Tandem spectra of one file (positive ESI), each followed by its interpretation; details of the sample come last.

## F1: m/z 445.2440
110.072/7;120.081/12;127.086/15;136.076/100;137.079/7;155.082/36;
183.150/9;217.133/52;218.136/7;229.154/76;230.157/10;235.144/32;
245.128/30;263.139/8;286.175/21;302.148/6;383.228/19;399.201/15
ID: Ranked ion formulas (unconfirmed): C23H33N4O5+ (100% of fragment height). Precursor loses C2H6O to 399.201. Elutes at 245 s.

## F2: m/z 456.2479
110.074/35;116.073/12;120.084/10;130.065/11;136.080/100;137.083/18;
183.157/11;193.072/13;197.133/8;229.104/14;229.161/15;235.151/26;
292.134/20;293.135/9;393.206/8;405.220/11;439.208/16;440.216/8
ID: Ion formula probably C25H34N3O5+. Another ion of the same compound would help confirm this. Elutes at 251 s.

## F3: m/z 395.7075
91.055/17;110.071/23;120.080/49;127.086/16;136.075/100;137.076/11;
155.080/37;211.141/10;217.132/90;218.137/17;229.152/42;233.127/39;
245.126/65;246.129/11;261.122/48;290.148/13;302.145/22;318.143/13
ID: Unknown. Elutes at 238 s.

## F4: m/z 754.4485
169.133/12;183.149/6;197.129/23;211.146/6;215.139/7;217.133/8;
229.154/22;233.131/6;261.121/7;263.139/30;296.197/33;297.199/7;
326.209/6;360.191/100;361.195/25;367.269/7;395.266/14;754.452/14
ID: Likely formula C39H59N7O8 ([M+H]+, ion C39H60N7O8+). Elutes at 241 s.
Possible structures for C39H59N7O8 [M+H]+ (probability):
CC(C)C(N)C(=O)N1CCCC1C(=O)NC(C(=O)NC(C(=O)N1CCCC1C(=O)N1CCCC1C(=O)NC(Cc1ccccc1)C(=O)O)C(C)C)C(C)C (in silico): 0.20
something else: 0.80
Fragment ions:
754.452 C39H60N7O8+ (precursor)
263.139 C14H19N2O3+
229.154 C11H21N2O3+
217.133 C13H17N2O+
215.139 C10H19N2O3+
211.146 C11H19N2O2+
197.129 C10H17N2O2+
183.149 C10H19N2O+
169.133 C9H17N2O+

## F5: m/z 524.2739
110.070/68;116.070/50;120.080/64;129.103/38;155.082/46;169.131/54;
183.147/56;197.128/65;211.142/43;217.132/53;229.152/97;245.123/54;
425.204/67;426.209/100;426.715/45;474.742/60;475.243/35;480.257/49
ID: By mass alone: 116.070 C5H10NO2+. Elutes at 239 s.

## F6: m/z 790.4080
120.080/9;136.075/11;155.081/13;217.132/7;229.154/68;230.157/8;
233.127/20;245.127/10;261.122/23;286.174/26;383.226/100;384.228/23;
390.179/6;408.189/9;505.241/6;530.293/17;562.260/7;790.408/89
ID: Likely CCC(C)C(NC(=O)C1CCCN1C(=O)CNC(=O)C1CCCN1C(=O)C(Cc1ccccc1)NC(=O)C1CCCN1C(=O)C(N)Cc1ccc(O)cc1)C(=O)O or a close isomer (C41H55N7O9, [M+H]+). Elutes at 238 s.
Possible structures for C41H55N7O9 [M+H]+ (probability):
CCC(C)C(NC(=O)C1CCCN1C(=O)CNC(=O)C1CCCN1C(=O)C(Cc1ccccc1)NC(=O)C1CCCN1C(=O)C(N)Cc1ccc(O)cc1)C(=O)O: 0.73
something else: 0.27
Fragment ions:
790.408 C41H56N7O9+ (precursor)
229.154 C11H21N2O3+
155.081 C7H11N2O2+
136.075 C8H10NO+
120.080 C8H10N+

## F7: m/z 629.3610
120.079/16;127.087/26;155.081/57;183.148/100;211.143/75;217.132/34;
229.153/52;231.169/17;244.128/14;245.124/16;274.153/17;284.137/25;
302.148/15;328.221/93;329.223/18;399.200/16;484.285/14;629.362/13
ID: [M+H]+ of C32H48N6O7; a weak lead is CCC(C)C(NC(=O)C1CCCN1C(=O)C(Cc1ccccc1)NC(=O)C1CCCN1C(=O)CN)C(=O)NC(C(=O)O)C(C)C or something close to it. Likely class: Polypeptides. Elutes at 238 s.
Possible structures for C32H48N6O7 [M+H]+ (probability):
CCC(C)C(NC(=O)C1CCCN1C(=O)C(Cc1ccccc1)NC(=O)C1CCCN1C(=O)CN)C(=O)NC(C(=O)O)C(C)C: 0.33
CC(C)CC(NC(=O)C1CCCN1C(=O)C(Cc1ccccc1)NC(=O)C1CCCN1C(=O)CN)C(=O)NC(C(=O)O)C(C)C (in silico): 0.04
something else: 0.63
Fragment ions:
629.362 C32H49N6O7+ (precursor)
484.285 C27H38N3O5+
245.124 C9H17N4O4+
231.169 C11H23N2O3+
229.153 C11H21N2O3+
211.143 C11H19N2O2+
155.081 C7H11N2O2+
127.087 C6H11N2O+
120.079 C8H10N+

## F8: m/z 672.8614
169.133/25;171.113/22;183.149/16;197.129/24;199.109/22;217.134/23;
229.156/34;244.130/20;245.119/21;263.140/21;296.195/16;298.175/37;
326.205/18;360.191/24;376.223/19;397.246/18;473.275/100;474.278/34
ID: Not annotated. Elutes at 254 s.

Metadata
Source given for the study: environmental samples
MS platform: maXis
Preparation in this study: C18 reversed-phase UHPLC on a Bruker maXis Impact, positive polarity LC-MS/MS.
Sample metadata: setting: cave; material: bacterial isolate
Data set: Cave Bacteria Metabolic Profiling
